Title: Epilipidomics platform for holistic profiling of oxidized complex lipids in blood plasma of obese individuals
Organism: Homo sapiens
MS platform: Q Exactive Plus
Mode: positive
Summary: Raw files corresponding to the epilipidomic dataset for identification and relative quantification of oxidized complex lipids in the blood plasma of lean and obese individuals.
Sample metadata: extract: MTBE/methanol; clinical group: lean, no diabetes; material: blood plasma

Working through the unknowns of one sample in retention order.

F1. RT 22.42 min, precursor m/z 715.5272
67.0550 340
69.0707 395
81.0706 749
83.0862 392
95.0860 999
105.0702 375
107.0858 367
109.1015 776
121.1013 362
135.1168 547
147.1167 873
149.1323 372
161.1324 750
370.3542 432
Low-mass fragments fit 121.1013 C9H13+, 109.1015 C8H13+, 107.0858 C8H11+, 105.0702 C8H9+, 95.0860 C7H11+, 83.0862 C6H11+, 81.0706 C6H9+, 67.0550 C5H7+. Formula: undetermined. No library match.

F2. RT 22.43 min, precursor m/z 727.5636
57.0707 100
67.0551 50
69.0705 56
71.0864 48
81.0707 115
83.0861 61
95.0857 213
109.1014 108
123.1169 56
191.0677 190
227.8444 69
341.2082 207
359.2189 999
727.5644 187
Tentative composition C47H76NaO4+.

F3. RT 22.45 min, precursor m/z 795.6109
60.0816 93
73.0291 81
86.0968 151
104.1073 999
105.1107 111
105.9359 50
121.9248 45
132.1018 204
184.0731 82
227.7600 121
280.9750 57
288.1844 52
Low-mass fragments fit 104.1073 C5H14NO+, 86.0968 C5H12N+, 73.0291 C3H5O2+. Formula: undetermined. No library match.

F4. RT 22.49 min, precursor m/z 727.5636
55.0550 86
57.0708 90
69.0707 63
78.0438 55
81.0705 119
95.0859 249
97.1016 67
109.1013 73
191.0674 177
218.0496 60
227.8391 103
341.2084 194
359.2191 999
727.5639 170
Tentative composition C47H76NaO4+.

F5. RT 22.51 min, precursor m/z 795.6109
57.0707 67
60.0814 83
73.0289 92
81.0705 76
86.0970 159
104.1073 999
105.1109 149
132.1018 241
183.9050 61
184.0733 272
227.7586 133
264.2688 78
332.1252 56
Low-mass fragments fit 104.1073 C5H14NO+, 86.0970 C5H12N+, 81.0705 C6H9+, 73.0289 C3H5O2+, 60.0814 C3H10N+. Formula: undetermined. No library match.

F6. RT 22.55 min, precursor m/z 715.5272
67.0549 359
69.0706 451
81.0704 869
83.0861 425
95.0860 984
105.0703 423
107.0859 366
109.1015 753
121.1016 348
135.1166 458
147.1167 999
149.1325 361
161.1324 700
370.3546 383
Low-mass fragments fit 121.1016 C9H13+, 109.1015 C8H13+, 107.0859 C8H11+, 105.0703 C8H9+, 95.0860 C7H11+, 83.0861 C6H11+, 81.0704 C6H9+, 69.0706 C5H9+, 67.0549 C5H7+. Formula: undetermined. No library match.

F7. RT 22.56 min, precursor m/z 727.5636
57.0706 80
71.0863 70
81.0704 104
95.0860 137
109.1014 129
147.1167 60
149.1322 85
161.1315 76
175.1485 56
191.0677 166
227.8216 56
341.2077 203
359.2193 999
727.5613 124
Tentative composition C47H76NaO4+.

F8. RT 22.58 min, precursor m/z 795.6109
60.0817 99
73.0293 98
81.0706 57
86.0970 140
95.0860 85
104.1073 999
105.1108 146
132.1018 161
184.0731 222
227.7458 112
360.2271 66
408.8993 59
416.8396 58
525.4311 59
Low-mass fragments fit 104.1073 C5H14NO+, 95.0860 C7H11+, 86.0970 C5H12N+, 81.0706 C6H9+. Formula: undetermined. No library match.

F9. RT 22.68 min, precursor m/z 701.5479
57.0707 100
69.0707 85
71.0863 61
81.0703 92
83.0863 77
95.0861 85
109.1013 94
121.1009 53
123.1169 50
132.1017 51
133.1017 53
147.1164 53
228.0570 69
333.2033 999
Tentative composition C45H74NaO4+.

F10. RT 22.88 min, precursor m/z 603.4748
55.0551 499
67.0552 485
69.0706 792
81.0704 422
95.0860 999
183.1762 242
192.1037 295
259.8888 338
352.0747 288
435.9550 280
Low-mass fragments fit 95.0860 C7H11+, 81.0704 C6H9+, 69.0706 C5H9+. Formula: undetermined. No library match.

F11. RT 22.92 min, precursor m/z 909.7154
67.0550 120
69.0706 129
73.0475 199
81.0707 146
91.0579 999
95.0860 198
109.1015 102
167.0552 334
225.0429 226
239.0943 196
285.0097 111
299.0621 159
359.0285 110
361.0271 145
Low-mass fragments fit 109.1015 C8H13+, 95.0860 C7H11+, 81.0707 C6H9+, 69.0706 C5H9+, 67.0550 C5H7+. Formula: undetermined. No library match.

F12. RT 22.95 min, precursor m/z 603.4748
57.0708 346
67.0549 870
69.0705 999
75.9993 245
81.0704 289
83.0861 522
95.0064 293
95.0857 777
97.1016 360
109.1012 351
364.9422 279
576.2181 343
Ranked ion formulas (unconfirmed): C34H68O6P+ 0.69. Top candidate: [M+H]+ of C34H67O6P. If C34H68O6P+: fragments: 109.1012 C8H13+, 97.1016 C7H13+, 95.0857 C7H11+, 83.0861 C6H11+, 81.0704 C6H9+, 69.0705 C5H9+, 67.0549 C5H7+, 57.0708 C4H9+. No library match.

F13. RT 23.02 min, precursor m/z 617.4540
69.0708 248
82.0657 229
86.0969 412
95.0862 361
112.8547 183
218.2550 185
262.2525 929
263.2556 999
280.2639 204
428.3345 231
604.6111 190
Low-mass fragments fit 95.0862 C7H11+, 86.0969 C5H12N+, 82.0657 C5H8N+. Formula: undetermined. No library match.

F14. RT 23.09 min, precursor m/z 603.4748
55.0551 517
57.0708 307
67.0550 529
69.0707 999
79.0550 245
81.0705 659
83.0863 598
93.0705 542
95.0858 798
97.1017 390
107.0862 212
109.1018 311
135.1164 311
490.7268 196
Low-mass fragments fit 109.1018 C8H13+, 107.0862 C8H11+, 97.1017 C7H13+, 95.0858 C7H11+, 93.0705 C7H9+, 83.0863 C6H11+, 81.0705 C6H9+, 79.0550 C6H7+. Formula: undetermined. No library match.

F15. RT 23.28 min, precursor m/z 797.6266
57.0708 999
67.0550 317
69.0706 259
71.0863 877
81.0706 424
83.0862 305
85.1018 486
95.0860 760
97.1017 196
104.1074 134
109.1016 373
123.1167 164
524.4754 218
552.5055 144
Low-mass fragments fit 109.1016 C8H13+, 104.1074 C5H14NO+, 97.1017 C7H13+, 95.0860 C7H11+, 85.1018 C6H13+, 83.0862 C6H11+, 81.0706 C6H9+, 71.0863 C5H11+, 69.0706 C5H9+. Formula: undetermined. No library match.

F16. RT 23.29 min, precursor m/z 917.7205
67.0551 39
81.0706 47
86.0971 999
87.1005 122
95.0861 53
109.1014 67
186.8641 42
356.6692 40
Low-mass fragments fit 109.1014 C8H13+, 95.0861 C7H11+, 86.0971 C5H12N+. Formula: undetermined. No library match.

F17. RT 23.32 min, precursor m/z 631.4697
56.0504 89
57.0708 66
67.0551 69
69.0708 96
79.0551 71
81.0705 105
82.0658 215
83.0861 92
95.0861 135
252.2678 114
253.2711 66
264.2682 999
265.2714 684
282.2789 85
Low-mass fragments fit 95.0861 C7H11+, 83.0861 C6H11+, 82.0658 C5H8N+, 81.0705 C6H9+. Formula: undetermined. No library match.

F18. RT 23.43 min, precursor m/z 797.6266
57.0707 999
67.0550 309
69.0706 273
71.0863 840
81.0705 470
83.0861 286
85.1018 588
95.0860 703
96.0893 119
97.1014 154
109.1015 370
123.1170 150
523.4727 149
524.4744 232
Low-mass fragments fit 123.1170 C9H15+, 109.1015 C8H13+, 97.1014 C7H13+, 95.0860 C7H11+, 85.1018 C6H13+, 83.0861 C6H11+, 81.0705 C6H9+, 71.0863 C5H11+, 69.0706 C5H9+. Formula: undetermined. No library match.

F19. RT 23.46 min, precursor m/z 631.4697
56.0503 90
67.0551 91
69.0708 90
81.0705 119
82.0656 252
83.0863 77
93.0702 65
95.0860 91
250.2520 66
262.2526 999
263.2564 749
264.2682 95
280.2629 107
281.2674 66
Low-mass fragments fit 95.0860 C7H11+, 93.0702 C7H9+, 83.0863 C6H11+, 82.0656 C5H8N+, 81.0705 C6H9+. Formula: undetermined. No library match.

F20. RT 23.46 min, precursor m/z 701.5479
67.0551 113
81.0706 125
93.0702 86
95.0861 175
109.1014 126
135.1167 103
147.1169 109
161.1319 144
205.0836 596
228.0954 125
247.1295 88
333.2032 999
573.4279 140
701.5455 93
Tentative composition C45H74NaO4+.

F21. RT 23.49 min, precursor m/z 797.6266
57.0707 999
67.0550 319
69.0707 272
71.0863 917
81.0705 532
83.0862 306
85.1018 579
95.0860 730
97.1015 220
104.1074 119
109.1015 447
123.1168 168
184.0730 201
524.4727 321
Low-mass fragments fit 109.1015 C8H13+, 104.1074 C5H14NO+, 97.1015 C7H13+, 95.0860 C7H11+, 85.1018 C6H13+, 83.0862 C6H11+, 81.0705 C6H9+, 71.0863 C5H11+. Formula: undetermined. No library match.

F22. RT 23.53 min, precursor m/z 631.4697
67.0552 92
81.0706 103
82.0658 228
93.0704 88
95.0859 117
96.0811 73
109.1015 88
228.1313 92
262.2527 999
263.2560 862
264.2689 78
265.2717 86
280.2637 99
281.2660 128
Low-mass fragments fit 109.1015 C8H13+, 96.0811 C6H10N+, 95.0859 C7H11+, 93.0704 C7H9+, 82.0658 C5H8N+, 81.0706 C6H9+. Formula: undetermined. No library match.

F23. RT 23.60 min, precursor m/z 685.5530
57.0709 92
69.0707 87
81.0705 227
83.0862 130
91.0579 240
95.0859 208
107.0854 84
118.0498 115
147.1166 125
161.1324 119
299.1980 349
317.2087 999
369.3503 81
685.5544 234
Tentative composition C45H74NaO3+.

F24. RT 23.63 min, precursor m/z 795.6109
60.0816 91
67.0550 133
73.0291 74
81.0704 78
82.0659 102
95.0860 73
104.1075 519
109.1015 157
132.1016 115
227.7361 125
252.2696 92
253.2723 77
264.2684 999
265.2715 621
Low-mass fragments fit 109.1015 C8H13+, 104.1075 C5H14NO+, 95.0860 C7H11+, 82.0659 C5H8N+, 81.0704 C6H9+, 73.0291 C3H5O2+, 67.0550 C5H7+. Formula: undetermined. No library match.

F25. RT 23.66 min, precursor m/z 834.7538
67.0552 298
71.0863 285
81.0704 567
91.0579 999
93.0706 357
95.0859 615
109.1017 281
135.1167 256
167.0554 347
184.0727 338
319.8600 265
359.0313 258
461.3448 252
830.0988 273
Low-mass fragments fit 109.1017 C8H13+, 95.0859 C7H11+, 93.0706 C7H9+, 81.0704 C6H9+. Formula: undetermined. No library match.

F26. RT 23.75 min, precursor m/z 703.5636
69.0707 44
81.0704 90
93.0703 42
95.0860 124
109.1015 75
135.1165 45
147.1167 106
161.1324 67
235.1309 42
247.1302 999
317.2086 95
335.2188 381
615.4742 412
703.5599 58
Tentative composition C45H76NaO4+.

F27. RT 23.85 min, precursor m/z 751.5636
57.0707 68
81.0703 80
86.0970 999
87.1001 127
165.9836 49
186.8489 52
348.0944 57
Low-mass fragments fit 86.0970 C5H12N+, 81.0703 C6H9+. Formula: undetermined. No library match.

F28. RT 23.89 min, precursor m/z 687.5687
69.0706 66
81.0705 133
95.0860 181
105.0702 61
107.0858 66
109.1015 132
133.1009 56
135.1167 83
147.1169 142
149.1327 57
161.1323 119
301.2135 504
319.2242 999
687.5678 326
Tentative composition C45H76NaO3+.

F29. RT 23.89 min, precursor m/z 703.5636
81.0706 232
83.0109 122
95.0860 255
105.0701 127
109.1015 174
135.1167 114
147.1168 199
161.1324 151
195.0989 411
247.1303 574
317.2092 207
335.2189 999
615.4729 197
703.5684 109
Tentative composition C45H76NaO4+.
